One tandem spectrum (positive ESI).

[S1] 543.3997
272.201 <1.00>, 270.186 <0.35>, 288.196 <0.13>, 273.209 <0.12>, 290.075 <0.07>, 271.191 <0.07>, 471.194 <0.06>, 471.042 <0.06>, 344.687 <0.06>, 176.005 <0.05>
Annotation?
Best ion formula, uncertain: C36H51N2O2+. This scan alone may not settle the call. Eluted at 4.6 min.
Fragment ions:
- 270.186 C18H24NO+
- 272.201 C18H26NO+
- 288.196 C18H26NO2+

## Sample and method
Source: Pseudomonas aeruginosa
Instrument: microTOF LC
Study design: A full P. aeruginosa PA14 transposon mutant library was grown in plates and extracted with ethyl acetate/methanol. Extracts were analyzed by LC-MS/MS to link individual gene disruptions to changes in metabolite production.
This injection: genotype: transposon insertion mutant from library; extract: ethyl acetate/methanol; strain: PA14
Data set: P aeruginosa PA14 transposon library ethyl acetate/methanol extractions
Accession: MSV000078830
